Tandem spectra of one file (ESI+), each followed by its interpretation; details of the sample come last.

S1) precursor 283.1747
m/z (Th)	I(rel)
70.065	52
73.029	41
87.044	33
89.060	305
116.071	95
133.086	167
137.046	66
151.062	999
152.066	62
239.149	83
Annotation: Composition C12H27O7+; not identified further. This scan alone may not settle the call. It comes off at 29 s.

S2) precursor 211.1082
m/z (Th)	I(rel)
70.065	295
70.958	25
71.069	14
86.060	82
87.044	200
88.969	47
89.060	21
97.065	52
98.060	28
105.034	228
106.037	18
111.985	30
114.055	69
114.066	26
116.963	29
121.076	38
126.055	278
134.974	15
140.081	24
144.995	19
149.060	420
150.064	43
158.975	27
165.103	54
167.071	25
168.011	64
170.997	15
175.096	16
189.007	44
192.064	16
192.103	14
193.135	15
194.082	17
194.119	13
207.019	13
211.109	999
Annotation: Tentative composition C10H15N2O3+. This scan alone may not settle the call. It comes off at 30 s.
Peak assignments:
70.065 C4H8N+
86.060 C4H8NO+
87.044 C4H7O2+
89.060 C4H9O2+
97.065 C6H9O+
98.060 C5H8NO+
105.034 C7H5O+
114.055 C5H8NO2+ (C5H7NO lost)
121.076 C7H9N2+ (C3H6O3 lost)
126.055 C6H8NO2+ (C4H7NO lost)
149.060 C9H9O2+ (CH6N2O lost)
165.103 C9H13N2O+ (CH2O2 lost)
167.071 C9H11O3+ (CH4N2 lost)
211.109 C10H15N2O3+ precursor

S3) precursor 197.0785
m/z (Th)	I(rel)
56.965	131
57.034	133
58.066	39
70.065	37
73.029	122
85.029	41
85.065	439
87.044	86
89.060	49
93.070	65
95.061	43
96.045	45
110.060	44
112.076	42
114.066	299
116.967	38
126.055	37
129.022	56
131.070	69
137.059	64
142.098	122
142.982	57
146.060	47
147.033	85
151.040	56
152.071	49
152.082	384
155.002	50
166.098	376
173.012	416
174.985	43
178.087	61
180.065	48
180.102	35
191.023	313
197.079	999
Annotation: Likely formula C8H14O4 ([M+Na]+, ion C8H14NaO4+). This scan alone may not settle the call. It comes off at 30 s.
Peak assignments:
57.034 C3H5O+
73.029 C3H5O2+
85.029 C4H5O2+
85.065 C5H9O+
87.044 C4H7O2+
89.060 C4H9O2+
93.070 C7H9+
131.070 C6H11O3+ (C2H3NaO lost)
137.059 C8H9O2+ (H5NaO2 lost)
197.079 C8H14NaO4+ precursor

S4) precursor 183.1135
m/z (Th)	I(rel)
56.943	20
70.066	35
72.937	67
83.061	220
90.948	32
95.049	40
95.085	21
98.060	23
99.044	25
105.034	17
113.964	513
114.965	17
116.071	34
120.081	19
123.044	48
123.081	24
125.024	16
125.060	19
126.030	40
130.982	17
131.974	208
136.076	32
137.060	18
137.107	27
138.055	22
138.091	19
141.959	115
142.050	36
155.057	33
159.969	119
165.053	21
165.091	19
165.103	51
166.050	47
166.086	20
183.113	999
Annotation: Tentative composition C9H15N2O2+. The call may need more than this one scan. It comes off at 30 s.

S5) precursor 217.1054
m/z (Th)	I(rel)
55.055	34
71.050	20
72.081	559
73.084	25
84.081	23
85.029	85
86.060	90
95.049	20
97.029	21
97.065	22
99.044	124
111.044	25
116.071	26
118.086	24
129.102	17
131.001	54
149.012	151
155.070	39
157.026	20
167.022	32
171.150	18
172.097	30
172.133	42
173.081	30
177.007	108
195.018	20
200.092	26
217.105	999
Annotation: Small ions: 86.060 C4H8NO+, 85.029 C4H5O2+, 72.081 C4H10N+, 55.055 C4H7+. It comes off at 31 s.

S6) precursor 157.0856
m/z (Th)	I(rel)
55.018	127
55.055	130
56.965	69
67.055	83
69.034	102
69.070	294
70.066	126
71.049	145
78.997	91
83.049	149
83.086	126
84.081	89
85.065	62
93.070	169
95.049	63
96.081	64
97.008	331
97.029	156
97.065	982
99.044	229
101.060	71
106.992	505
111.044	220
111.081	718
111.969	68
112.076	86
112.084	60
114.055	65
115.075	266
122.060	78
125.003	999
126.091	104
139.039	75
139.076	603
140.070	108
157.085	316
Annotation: Losses from the precursor: H2O to 139.076, C2H2O to 115.075, CH2O2 to 111.081, C2H4O2 to 97.065. Small ions: 114.055 C5H8NO2+, 96.081 C6H10N+, 93.070 C7H9+, 84.081 C5H10N+, 83.086 C6H11+, 69.070 C5H9+, 67.055 C5H7+, 55.055 C4H7+, 55.018 C3H3O+. It comes off at 31 s.

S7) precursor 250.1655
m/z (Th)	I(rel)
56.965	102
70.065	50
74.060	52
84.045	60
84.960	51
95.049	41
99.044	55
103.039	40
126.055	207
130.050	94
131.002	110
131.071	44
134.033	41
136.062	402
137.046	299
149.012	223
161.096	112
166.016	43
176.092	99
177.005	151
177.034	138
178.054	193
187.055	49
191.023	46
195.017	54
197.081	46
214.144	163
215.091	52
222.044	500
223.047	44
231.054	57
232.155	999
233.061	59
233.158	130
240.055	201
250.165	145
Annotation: Tentative composition C11H24NO5+. This ion alone may not settle the call. It comes off at 31 s.

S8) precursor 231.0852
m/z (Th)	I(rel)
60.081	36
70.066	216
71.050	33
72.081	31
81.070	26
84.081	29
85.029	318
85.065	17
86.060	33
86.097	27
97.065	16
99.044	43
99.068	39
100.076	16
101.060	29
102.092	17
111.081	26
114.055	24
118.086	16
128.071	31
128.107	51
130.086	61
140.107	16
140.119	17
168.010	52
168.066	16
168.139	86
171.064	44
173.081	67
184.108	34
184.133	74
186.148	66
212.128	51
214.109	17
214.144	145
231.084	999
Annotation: Losses from the precursor: C2H4O2 to 171.064, C5H8O4 to 99.044, C6H10O4 to 85.029. Small ions: 114.055 C5H8NO2+, 86.060 C4H8NO+, 85.029 C4H5O2+, 84.081 C5H10N+, 81.070 C6H9+, 72.081 C4H10N+, 70.066 C4H8N+, 60.081 C3H10N+. Often a marker: 85.029 (the acylcarnitine marker), 70.066 (proline immonium); isomers are possible. It comes off at 32 s.

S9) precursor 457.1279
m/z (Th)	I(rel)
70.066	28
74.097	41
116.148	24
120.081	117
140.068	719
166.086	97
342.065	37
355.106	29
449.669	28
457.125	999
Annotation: Small ions: 120.081 C8H10N+, 74.097 C4H12N+. Often a marker: 120.081 (phenylalanine immonium); isomers are possible. It comes off at 32 s.

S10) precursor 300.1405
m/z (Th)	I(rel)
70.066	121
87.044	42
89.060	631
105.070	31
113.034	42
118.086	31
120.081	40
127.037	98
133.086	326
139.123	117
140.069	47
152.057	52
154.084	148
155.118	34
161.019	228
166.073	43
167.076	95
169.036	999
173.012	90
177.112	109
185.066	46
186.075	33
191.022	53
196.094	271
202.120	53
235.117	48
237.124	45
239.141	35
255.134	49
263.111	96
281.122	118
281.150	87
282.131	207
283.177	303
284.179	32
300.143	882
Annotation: Losses from the precursor: H2O to 282.131, C6H10O4 to 154.084. Small ions: 89.060 C4H9O2+, 70.066 C4H8N+. Often a marker: 89.060 (polyethylene glycol unit); isomers are possible. It comes off at 32 s.

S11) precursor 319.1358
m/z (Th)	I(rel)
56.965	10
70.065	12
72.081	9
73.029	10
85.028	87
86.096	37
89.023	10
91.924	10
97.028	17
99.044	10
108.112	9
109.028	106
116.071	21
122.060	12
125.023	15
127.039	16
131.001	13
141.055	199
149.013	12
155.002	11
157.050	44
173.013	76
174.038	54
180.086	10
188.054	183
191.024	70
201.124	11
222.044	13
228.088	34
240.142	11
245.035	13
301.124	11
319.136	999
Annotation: Small ions: 116.071 C5H10NO2+, 89.023 C3H5O3+, 86.096 C5H12N+, 85.028 C4H5O2+, 73.029 C3H5O2+, 70.065 C4H8N+. Often a marker: 86.096 (leucine or isoleucine immonium); isomers are possible. It comes off at 33 s.

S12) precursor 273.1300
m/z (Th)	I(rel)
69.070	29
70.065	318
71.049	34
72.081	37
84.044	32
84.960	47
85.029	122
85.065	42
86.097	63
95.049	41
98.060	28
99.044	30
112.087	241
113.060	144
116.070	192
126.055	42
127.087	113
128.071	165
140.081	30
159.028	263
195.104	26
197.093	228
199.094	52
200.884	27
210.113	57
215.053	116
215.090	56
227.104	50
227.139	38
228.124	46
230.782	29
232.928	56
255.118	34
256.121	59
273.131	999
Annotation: Losses from the precursor: H2O to 255.118. Small ions: 116.070 C5H10NO2+, 84.044 C4H6NO+, 72.081 C4H10N+, 70.065 C4H8N+, 69.070 C5H9+. Often a marker: 70.065 (proline immonium); isomers are possible. It comes off at 33 s.

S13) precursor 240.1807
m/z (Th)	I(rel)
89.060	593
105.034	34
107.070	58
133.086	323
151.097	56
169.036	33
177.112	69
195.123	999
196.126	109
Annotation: [M+NH4]+ of C10H22O5, probably 3,6,9,12-Tetraoxatetradecan-1-ol, CCOCCOCCOCCOCCO. It comes off at 34 s.
Peak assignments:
89.060 C4H9O2+
107.070 C4H11O3+ (*OCCOCCO)
151.097 C6H15O4+ (*OCCOCCOCCO)
177.112 C8H17O4+ (C2H9NO lost)
195.123 C8H19O5+ (C2H7N lost)
Ranked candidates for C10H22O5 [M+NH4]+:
3,6,9,12-Tetraoxatetradecan-1-ol, CCOCCOCCOCCOCCO 0.73
other 0.27

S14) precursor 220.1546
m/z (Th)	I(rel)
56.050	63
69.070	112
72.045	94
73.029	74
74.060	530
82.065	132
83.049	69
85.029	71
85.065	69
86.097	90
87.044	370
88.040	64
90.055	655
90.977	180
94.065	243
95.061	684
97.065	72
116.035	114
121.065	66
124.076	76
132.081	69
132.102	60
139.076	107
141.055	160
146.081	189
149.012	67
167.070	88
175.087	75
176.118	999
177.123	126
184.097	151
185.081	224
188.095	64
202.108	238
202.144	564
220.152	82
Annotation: Tentative composition C10H22NO4+. It comes off at 34 s.
Peak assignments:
56.050 C3H6N+
69.070 C5H9+
72.045 C3H6NO+
73.029 C3H5O2+
74.060 C3H8NO+
82.065 C5H8N+
83.049 C5H7O+
85.029 C4H5O2+
85.065 C5H9O+
86.097 C5H12N+
87.044 C4H7O2+
88.040 C3H6NO2+
90.055 C3H8NO2+
94.065 C6H8N+
116.035 C4H6NO3+
121.065 C8H9O+ (C2H13NO3 lost)
124.076 C7H10NO+ (C3H12O3 lost)
132.081 C9H10N+ (CH12O4 lost)
132.102 C6H14NO2+ (C4H8O2 lost)
139.076 C8H11O2+ (C2H11NO2 lost)
146.081 C6H12NO3+ (C4H10O lost)
202.144 C10H20NO3+ (H2O lost)
220.152 C10H22NO4+ precursor

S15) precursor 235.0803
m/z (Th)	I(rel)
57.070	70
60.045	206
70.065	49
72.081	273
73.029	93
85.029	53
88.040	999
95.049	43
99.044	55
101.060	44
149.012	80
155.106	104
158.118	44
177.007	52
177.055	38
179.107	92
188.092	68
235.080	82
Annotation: Tentative composition C9H15O7+. This scan alone may not settle the call. Some main peaks are unassigned, so the spectrum may be mixed. It comes off at 35 s.

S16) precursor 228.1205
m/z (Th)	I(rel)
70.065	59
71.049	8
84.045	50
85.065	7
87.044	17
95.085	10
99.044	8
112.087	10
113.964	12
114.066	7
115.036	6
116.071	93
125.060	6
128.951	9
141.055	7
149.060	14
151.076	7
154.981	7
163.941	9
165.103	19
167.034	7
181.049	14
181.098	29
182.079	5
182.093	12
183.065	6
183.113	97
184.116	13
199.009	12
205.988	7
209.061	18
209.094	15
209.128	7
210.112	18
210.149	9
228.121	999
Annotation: Tentative composition C9H19NNaO4+. This scan alone may not settle the call. It comes off at 35 s.
Peak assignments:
70.065 C4H8N+
71.049 C4H7O+
84.045 C4H6NO+
85.065 C5H9O+
87.044 C4H7O2+
95.085 C7H11+
99.044 C5H7O2+
115.036 C3H8NaO3+
116.071 C5H10NO2+
125.060 C7H9O2+
141.055 C7H9O3+ (C2H10NNaO lost)
151.076 C9H11O2+ (H8NNaO2 lost)
182.079 C7H13NNaO3+ (C2H6O lost)
210.112 C9H17NNaO3+ (H2O lost)
228.121 C9H19NNaO4+ precursor

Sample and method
Source: Homo sapiens
MS platform: Q Exactive
Run details: method: C18 reverse phase, positive ESI, Q Exactive; time: day 5; extract: ethanol-water (9:1); material: feces
Accession: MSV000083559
